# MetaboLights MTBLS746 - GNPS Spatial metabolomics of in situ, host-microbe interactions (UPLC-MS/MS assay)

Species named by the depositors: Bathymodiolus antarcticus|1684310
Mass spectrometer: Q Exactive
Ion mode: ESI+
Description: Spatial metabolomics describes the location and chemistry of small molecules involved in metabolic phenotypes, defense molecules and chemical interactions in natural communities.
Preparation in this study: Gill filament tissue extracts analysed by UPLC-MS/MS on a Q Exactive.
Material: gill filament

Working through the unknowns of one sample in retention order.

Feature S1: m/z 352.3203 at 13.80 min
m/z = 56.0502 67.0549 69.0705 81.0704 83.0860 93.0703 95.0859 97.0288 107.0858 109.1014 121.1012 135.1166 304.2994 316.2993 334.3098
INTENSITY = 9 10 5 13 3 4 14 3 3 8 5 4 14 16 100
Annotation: Ion formula C22H42NO2+; adduct and structure open.

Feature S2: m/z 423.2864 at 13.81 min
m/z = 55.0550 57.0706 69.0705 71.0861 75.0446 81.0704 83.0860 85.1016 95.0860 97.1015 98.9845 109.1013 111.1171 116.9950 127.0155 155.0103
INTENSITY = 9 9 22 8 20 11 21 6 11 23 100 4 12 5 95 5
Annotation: C21H44O6P+; most likely C21H43O6P as [M+H]+. No structure assigned. Likely class: Glycerophospholipids.
Peak formulas, by exact mass: 55.0550 = C4H7+ | 57.0706 = C4H9+ | 69.0705 = C5H9+ | 71.0861 = C5H11+ | 75.0446 = C3H7O2+ | 81.0704 = C6H9+ | 83.0860 = C6H11+ | 85.1016 = C6H13+ | 95.0860 = C7H11+ | 97.1015 = C7H13+ | 98.9845 = H4O4P+ | 109.1013 = C8H13+ | 111.1171 = C8H15+ | 127.0155 = C2H8O4P+ | 155.0103 = C3H8O5P+

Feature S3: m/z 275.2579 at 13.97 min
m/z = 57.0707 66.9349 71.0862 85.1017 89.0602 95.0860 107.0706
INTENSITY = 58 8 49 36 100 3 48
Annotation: Tentatively 2-(2-dodecoxyethoxy)ethanol, CCCCCCCCCCCCOCCOCCO or a related isomer (C16H34O3, [M+H]+). Likely class: Organooxygen compounds.
Peak formulas, by exact mass: 57.0707 = C4H9+ | 71.0862 = C5H11+ | 85.1017 = C6H13+ (loss of C10H22O3) | 107.0706 = C4H11O3+ (loss of C12H24)
Structure candidates for C16H34O3 [M+H]+, most likely first: 0.45 2-(2-dodecoxyethoxy)ethanol, CCCCCCCCCCCCOCCOCCO | 0.55 not listed

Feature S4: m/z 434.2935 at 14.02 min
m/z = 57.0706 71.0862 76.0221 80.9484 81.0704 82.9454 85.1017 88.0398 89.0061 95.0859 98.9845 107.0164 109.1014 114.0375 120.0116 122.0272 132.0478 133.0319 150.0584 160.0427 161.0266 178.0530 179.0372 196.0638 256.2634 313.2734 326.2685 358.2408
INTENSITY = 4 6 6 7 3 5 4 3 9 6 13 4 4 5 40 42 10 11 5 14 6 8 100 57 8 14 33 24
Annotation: Tentatively CCCCCCCCCCCCCCCC(=O)NC(CSCC(O)CO)C(=O)O or a related isomer (C22H43NO5S, [M+H]+). Likely class: Carboxylic acids and derivatives.
Peak formulas, by exact mass: 57.0706 = C4H9+ | 71.0862 = C5H11+ | 76.0221 = C2H6NS+ | 89.0061 = C3H5OS+ | 95.0859 = C7H11+ | 114.0375 = C5H8NS+ | 120.0116 = C3H6NO2S+ | 122.0272 = C3H8NO2S+ | 132.0478 = C5H10NOS+ | 133.0319 = C5H9O2S+ | 150.0584 = C5H12NO2S+ | 160.0427 = C6H10NO2S+ | 161.0266 = C6H9O3S+ | 178.0530 = C6H12NO3S+ | 179.0372 = C6H11O4S+ | 196.0638 = C6H14NO4S+ | 256.2634 = C16H34NO+ (loss of C6H10O4S) | 313.2734 = C19H37O3+ (loss of C3H7NO2S) | 358.2408 = C19H36NO3S+ (loss of C3H8O2)
Structure candidates for C22H43NO5S [M+H]+, most likely first: 0.51 CCCCCCCCCCCCCCCC(=O)NC(CSCC(O)CO)C(=O)O | 0.09 CCCCCCCCCCCCCCCC(=O)NC(CSC(CO)CO)C(=O)O | 0.40 not listed

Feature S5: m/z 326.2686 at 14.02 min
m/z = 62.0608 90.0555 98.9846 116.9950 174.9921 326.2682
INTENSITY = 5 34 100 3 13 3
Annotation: Tentative composition C19H36NO3+. Some main peaks are unassigned, so the spectrum may be mixed.

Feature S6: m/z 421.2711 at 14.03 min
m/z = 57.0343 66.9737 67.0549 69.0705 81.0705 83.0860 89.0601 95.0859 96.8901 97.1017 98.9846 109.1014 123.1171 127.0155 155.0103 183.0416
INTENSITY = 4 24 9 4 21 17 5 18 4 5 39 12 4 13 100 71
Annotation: Tentative composition C21H42O6P+.
Peak formulas, by exact mass: 67.0549 = C5H7+ | 69.0705 = C5H9+ | 81.0705 = C6H9+ | 83.0860 = C6H11+ | 95.0859 = C7H11+ | 97.1017 = C7H13+ | 98.9846 = H4O4P+ | 109.1014 = C8H13+ | 127.0155 = C2H8O4P+ | 155.0103 = C3H8O5P+ | 183.0416 = C5H12O5P+

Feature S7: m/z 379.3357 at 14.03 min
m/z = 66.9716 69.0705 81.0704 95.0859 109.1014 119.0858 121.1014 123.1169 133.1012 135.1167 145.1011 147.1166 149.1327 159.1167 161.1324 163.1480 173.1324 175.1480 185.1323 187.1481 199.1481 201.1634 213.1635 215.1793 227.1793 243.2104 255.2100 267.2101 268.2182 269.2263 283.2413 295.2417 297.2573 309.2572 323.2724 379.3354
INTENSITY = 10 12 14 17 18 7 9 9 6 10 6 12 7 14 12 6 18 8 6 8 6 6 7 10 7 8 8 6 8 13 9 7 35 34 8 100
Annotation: Ion formula C28H43+; adduct and structure open.
Peak formulas, by exact mass: 69.0705 = C5H9+ | 81.0704 = C6H9+ | 95.0859 = C7H11+ | 109.1014 = C8H13+ | 119.0858 = C9H11+ | 121.1014 = C9H13+ | 123.1169 = C9H15+ | 133.1012 = C10H13+ | 135.1167 = C10H15+ | 145.1011 = C11H13+ | 147.1166 = C11H15+ | 149.1327 = C11H17+ | 159.1167 = C12H15+ | 161.1324 = C12H17+ | 163.1480 = C12H19+ | 173.1324 = C13H17+ | 175.1480 = C13H19+ | 185.1323 = C14H17+ (loss of C14H26) | 187.1481 = C14H19+ (loss of C14H24) | 199.1481 = C15H19+ (loss of C13H24) | 201.1634 = C15H21+ (loss of C13H22) | 213.1635 = C16H21+ (loss of C12H22) | 215.1793 = C16H23+ (loss of C12H20) | 227.1793 = C17H23+ (loss of C11H20) | 243.2104 = C18H27+ (loss of C10H16) | 268.2182 = C20H28+• | 269.2263 = C20H29+ (loss of C8H14) | 295.2417 = C22H31+ (loss of C6H12) | 379.3354 = C28H43+ precursor

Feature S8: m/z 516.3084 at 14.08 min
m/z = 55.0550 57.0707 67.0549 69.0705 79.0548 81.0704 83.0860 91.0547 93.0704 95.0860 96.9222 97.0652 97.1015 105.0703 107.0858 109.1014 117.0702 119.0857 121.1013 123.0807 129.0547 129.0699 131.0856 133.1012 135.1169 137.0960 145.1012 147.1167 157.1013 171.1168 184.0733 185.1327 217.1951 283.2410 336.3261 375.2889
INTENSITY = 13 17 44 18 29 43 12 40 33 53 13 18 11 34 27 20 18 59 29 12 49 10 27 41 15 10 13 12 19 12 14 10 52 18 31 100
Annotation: Ion formula C26H47NO7P+; adduct and structure open.
Peak formulas, by exact mass: 55.0550 = C4H7+ | 57.0707 = C4H9+ | 67.0549 = C5H7+ | 69.0705 = C5H9+ | 79.0548 = C6H7+ | 81.0704 = C6H9+ | 83.0860 = C6H11+ | 91.0547 = C7H7+ | 93.0704 = C7H9+ | 95.0860 = C7H11+ | 97.0652 = C6H9O+ | 97.1015 = C7H13+ | 105.0703 = C8H9+ | 107.0858 = C8H11+ | 109.1014 = C8H13+ | 117.0702 = C9H9+ | 119.0857 = C9H11+ | 121.1013 = C9H13+ | 123.0807 = C8H11O+ | 129.0547 = C6H9O3+ | 129.0699 = C10H9+ | 131.0856 = C10H11+ | 133.1012 = C10H13+ | 135.1169 = C10H15+ | 137.0960 = C9H13O+ | 145.1012 = C11H13+ | 147.1167 = C11H15+ | 157.1013 = C12H13+ | 171.1168 = C13H15+ | 184.0733 = C5H15NO4P+ | 185.1327 = C14H17+ | 217.1951 = C16H25+ | 336.3261 = C22H42NO+ (loss of C4H5O6P)
